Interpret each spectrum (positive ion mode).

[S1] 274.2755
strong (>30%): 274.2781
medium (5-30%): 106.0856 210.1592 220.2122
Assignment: Ion formula probably C16H36NO2+. Retention time: 518 s.

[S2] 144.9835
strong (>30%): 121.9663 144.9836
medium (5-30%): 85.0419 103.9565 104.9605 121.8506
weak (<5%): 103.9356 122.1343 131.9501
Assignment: Ion formula probably C5H2N2NaS+. This scan alone may not settle the call. Some main peaks are unassigned, so the spectrum may be mixed. Retention time: 564 s.

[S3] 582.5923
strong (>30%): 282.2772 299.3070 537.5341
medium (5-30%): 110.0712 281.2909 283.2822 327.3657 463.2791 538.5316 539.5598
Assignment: [M+NH4]+ of C36H72N2O2; a weak lead is N-[2-(hexadecanoylamino)ethyl]octadecanamide, CCCCCCCCCCCCCCCCCC(=O)NCCNC(=O)CCCCCCCCCCCCCCC or something close to it. This scan alone may not settle the call. Retention time: 515 s.
Chance of each structure for C36H72N2O2 [M+NH4]+: 0.67 N-[2-(hexadecanoylamino)ethyl]octadecanamide, CCCCCCCCCCCCCCCCCC(=O)NCCNC(=O)CCCCCCCCCCCCCCC | 0.33 none of these
Peak formulas, by exact mass: 538.5316 C33H68N3O2+ (C3H8 lost) | 537.5341 C34H69N2O2+ (C2H7N lost) | 327.3657 C22H47O+ | 299.3070 C18H39N2O+ | 282.2772 C18H36NO+ | 110.0712 C5H8N3+

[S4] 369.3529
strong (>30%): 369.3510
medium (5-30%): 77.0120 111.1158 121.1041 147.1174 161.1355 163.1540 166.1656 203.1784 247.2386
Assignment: Ion formula probably C27H45+. This scan alone may not settle the call. Retention time: 519 s.

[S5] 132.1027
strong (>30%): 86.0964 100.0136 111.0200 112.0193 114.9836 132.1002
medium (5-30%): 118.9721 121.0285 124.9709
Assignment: C6H14NO2+; most likely C6H13NO2 as [M+H]+. No structure assigned. Some main peaks are unassigned, so the spectrum may be mixed. Retention time: 465 s.

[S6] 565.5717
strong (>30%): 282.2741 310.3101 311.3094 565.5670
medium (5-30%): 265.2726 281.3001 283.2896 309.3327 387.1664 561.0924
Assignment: The ion is C36H73N2O2+. This scan alone may not settle the call. Retention time: 505 s.

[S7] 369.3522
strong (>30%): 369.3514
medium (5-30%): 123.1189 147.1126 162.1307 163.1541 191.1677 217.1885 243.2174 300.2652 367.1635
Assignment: Ion formula probably C27H45+. This scan alone may not settle the call. Retention time: 555 s.

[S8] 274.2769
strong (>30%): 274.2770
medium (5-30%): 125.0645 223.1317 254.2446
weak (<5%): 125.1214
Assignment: Ion formula probably C16H36NO2+. Retention time: 551 s.

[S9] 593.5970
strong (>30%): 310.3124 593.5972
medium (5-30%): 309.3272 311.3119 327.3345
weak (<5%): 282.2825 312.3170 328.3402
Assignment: Likely CCCCCCCCCCCCCCCCCC(=O)NCCNC(=O)CCCCCCCCCCCCCCCCC or a close isomer (C38H76N2O2, [M+H]+). Likely class: Fatty Acyls. Retention time: 527 s.
Chance of each structure for C38H76N2O2 [M+H]+: 0.75 CCCCCCCCCCCCCCCCCC(=O)NCCNC(=O)CCCCCCCCCCCCCCCCC | 0.25 none of these
Peak formulas, by exact mass: 593.5972 precursor | 310.3124 C20H40NO+ | 309.3272 C20H41N2+

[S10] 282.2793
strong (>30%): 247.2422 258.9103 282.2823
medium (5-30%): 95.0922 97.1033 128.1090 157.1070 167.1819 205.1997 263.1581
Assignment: Ion formula probably C18H36NO+. This scan alone may not settle the call. Some main peaks are unassigned, so the spectrum may be mixed. Retention time: 426 s.

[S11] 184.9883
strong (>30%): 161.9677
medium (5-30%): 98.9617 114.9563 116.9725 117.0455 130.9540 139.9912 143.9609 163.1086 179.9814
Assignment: Reads as inorganic or metal-containing ion. This scan alone may not settle the call. Retention time: 489 s.

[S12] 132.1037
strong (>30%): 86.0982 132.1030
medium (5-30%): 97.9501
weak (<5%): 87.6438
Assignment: Ion formula probably C6H14NO2+. This scan alone may not settle the call. Retention time: 518 s.
Chance of each structure for C6H13NO2 [M+H]+: 0.10 Isoleucine, CCC(C)C(N)C(=O)O | 0.04 Leucine, CC(C)CC(N)C(=O)O | 0.86 none of these
Peak formulas, by exact mass: 132.1030 precursor | 86.0982 C5H12N+ (CH2O2 lost)

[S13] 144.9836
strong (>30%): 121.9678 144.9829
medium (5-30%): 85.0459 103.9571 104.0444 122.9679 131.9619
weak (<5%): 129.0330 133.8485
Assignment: Ion formula probably C5H2N2NaS+. This scan alone may not settle the call. Retention time: 532 s.

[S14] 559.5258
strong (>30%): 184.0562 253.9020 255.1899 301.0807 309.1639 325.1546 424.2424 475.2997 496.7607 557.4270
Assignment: The ion is C34H68N2NaO2+. Another ion of the same compound would help confirm this. Retention time: 511 s.

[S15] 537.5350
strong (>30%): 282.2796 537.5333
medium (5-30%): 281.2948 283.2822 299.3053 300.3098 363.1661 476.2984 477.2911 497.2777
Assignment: [M+H]+ of C34H68N2O2; a weak lead is N-[2-(hexadecanoylamino)ethyl]hexadecanamide, CCCCCCCCCCCCCCCC(=O)NCCNC(=O)CCCCCCCCCCCCCCC or something close to it. Likely class: Fatty Acyls. This scan alone may not settle the call. Retention time: 511 s.
Chance of each structure for C34H68N2O2 [M+H]+: 0.53 N-[2-(hexadecanoylamino)ethyl]hexadecanamide, CCCCCCCCCCCCCCCC(=O)NCCNC(=O)CCCCCCCCCCCCCCC | 0.47 none of these
Peak formulas, by exact mass: 537.5333 precursor | 299.3053 C18H39N2O+ | 282.2796 C18H36NO+ | 281.2948 C18H37N2+

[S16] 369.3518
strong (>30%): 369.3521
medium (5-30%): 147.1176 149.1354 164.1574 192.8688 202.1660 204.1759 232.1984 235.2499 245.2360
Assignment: Ion formula probably C27H45+. This scan alone may not settle the call. Retention time: 453 s.

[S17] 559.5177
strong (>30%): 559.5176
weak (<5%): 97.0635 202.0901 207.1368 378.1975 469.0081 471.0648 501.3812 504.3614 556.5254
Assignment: Ion formula probably C34H68N2NaO2+. Another ion of the same compound would help confirm this. Retention time: 514 s.

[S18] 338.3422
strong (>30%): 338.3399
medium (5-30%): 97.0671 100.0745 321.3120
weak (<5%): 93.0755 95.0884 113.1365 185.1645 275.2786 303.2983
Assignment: Ion formula probably C22H44NO+. This scan alone may not settle the call. Retention time: 496 s.

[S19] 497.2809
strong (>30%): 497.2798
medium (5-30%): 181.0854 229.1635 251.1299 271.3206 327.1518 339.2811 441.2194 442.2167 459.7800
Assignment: The ion is C28H43NaO4P+. Another ion of the same compound would help confirm this. Retention time: 503 s.

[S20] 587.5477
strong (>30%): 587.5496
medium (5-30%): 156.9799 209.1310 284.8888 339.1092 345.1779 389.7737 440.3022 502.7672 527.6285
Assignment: The ion is C36H72N2NaO2+. Another ion of the same compound would help confirm this. Some main peaks are unassigned, so the spectrum may be mixed. Retention time: 461 s.

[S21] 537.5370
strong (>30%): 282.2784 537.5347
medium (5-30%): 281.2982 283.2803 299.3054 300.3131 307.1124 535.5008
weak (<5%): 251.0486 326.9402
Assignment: [M+H]+ of C34H68N2O2; a weak lead is N-[2-(hexadecanoylamino)ethyl]hexadecanamide, CCCCCCCCCCCCCCCC(=O)NCCNC(=O)CCCCCCCCCCCCCCC or something close to it. Likely class: Fatty Acyls. Retention time: 545 s.
Chance of each structure for C34H68N2O2 [M+H]+: 0.65 N-[2-(hexadecanoylamino)ethyl]hexadecanamide, CCCCCCCCCCCCCCCC(=O)NCCNC(=O)CCCCCCCCCCCCCCC | 0.35 none of these
Peak formulas, by exact mass: 537.5347 precursor | 299.3054 C18H39N2O+ | 282.2784 C18H36NO+ | 281.2982 C18H37N2+

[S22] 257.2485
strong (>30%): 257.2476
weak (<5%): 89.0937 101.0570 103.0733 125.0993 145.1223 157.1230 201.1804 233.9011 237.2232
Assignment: Ion formula probably C16H33O2+. Retention time: 444 s.

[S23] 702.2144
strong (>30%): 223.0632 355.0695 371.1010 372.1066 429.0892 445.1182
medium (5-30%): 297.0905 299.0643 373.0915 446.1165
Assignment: Reads as siloxane background ion. Retention time: 499 s.

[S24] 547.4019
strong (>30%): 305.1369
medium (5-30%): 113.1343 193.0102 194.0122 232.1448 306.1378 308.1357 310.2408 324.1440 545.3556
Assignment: C33H55O6+; most likely C33H54O6 as [M+H]+. No structure assigned. Likely class: Benzene and substituted derivatives. Retention time: 557 s.
Chance of each structure for C33H54O6 [M+H]+: 0.30 Tris(2-ethylhexyl)trimellitate, CCCCC(CC)COC(=O)c1ccc(C(=O)OCC(CC)CCCC)c(C(=O)OCC(CC)CCCC)c1 | 0.30 trioctyl benzene-1,2,4-tricarboxylate, CCCCCCCCOC(=O)c1ccc(C(=O)OCCCCCCCC)c(C(=O)OCCCCCCCC)c1 | 0.07 tris(2-methylheptyl) benzene-1,2,4-tricarboxylate, CCCCCC(C)COC(=O)c1ccc(C(=O)OCC(C)CCCCC)c(C(=O)OCC(C)CCCCC)c1 | 0.04 CCCCCC(C)COC(=O)c1ccc(C(=O)OCCC(C)CCCC)c(C(=O)OCCCCC(C)CC)c1 | 0.29 none of these
Peak formulas, by exact mass: 305.1369 C17H21O5+ | 113.1343 C8H17+

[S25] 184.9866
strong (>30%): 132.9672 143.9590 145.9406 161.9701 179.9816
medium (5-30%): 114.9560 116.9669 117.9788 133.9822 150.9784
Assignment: Reads as inorganic or metal-containing ion. Retention time: 424 s.

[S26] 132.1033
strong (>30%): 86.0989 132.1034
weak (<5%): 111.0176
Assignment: The ion is C6H14NO2+. This scan alone may not settle the call. Retention time: 552 s.

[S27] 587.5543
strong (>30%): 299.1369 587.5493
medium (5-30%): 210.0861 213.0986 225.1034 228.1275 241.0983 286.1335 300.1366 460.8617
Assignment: The ion is C36H72N2NaO2+. Another ion of the same compound would help confirm this. Retention time: 468 s.

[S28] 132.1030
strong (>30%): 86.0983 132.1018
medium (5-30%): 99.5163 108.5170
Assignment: C6H14NO2+; most likely C6H13NO2 as [M+H]+. No structure assigned. Likely class: Carboxylic acids and derivatives. This scan alone may not settle the call. Retention time: 553 s.
Chance of each structure for C6H13NO2 [M+H]+: 0.45 Leucine, CC(C)CC(N)C(=O)O | 0.07 Isoleucine, CCC(C)C(N)C(=O)O | 0.48 none of these
Peak formulas, by exact mass: 132.1018 precursor | 86.0983 C5H12N+ (CH2O2 lost)

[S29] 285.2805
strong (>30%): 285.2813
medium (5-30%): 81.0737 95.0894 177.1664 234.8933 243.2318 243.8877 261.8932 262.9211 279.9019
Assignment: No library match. Formula: undetermined. Precursor loses C3H6 to 243.2318. Retention time: 477 s.

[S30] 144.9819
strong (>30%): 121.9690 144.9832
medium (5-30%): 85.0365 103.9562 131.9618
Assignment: Reads as inorganic or metal-containing ion. Retention time: 564 s.

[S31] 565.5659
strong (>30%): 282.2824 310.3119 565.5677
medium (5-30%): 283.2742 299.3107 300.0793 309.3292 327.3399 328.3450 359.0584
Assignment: [M+H]+ of C36H72N2O2; a weak lead is N-[2-(hexadecanoylamino)ethyl]octadecanamide, CCCCCCCCCCCCCCCCCC(=O)NCCNC(=O)CCCCCCCCCCCCCCC or something close to it. This scan alone may not settle the call. Retention time: 463 s.
Chance of each structure for C36H72N2O2 [M+H]+: 0.69 N-[2-(hexadecanoylamino)ethyl]octadecanamide, CCCCCCCCCCCCCCCCCC(=O)NCCNC(=O)CCCCCCCCCCCCCCC | 0.31 none of these
Peak formulas, by exact mass: 565.5677 precursor | 327.3399 C20H43N2O+ | 310.3119 C20H40NO+ | 309.3292 C20H41N2+ | 283.2742 C17H35N2O+ | 282.2824 C18H36NO+

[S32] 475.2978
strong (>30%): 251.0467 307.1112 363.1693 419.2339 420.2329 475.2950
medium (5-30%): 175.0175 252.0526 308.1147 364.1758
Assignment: C28H44O4P+; most likely C28H43O4P as [M+H]+. No structure assigned. This scan alone may not settle the call. Retention time: 508 s.
Chance of each structure for C28H43O4P [M+H]+: 0.39 bis(2,4-ditert-butylphenyl) hydrogen phosphate, CC(C)(C)c1ccc(OP(=O)(O)Oc2ccc(C(C)(C)C)cc2C(C)(C)C)c(C(C)(C)C)c1 | 0.61 none of these
Peak formulas, by exact mass: 475.2950 precursor | 419.2339 C24H36O4P+ (C4H8 lost) | 307.1112 C16H20O4P+ | 251.0467 C12H12O4P+

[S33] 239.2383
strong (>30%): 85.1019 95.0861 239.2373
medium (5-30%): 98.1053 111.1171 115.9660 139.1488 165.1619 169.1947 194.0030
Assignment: Ion formula probably C16H31O+. Retention time: 444 s.
Peak formulas, by exact mass: 239.2373 precursor | 169.1947 C12H25+ (C4H6O lost) | 139.1488 C10H19+ | 111.1171 C8H15+ | 95.0861 C7H11+ | 85.1019 C6H13+

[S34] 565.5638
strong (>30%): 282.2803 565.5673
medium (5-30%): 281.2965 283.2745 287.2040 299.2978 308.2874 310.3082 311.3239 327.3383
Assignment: [M+H]+ of C36H72N2O2; a weak lead is N-[2-(hexadecanoylamino)ethyl]octadecanamide, CCCCCCCCCCCCCCCCCC(=O)NCCNC(=O)CCCCCCCCCCCCCCC or something close to it. This scan alone may not settle the call. Retention time: 535 s.
Chance of each structure for C36H72N2O2 [M+H]+: 0.69 N-[2-(hexadecanoylamino)ethyl]octadecanamide, CCCCCCCCCCCCCCCCCC(=O)NCCNC(=O)CCCCCCCCCCCCCCC | 0.31 none of these
Peak formulas, by exact mass: 565.5673 precursor | 327.3383 C20H43N2O+ | 299.2978 C19H39O2+ | 283.2745 C17H35N2O+ | 282.2803 C18H36NO+ | 281.2965 C18H37N2+

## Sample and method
Sample origin: Homo sapiens
Instrument: maXis
Preparation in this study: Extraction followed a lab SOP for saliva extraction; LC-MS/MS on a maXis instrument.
Study design: Cultures of human cells and their media were analysed by LC-MS on a maXis instrument.
Sample metadata: material: cell culture; method: maXis
Title: Human cell cultures
Repository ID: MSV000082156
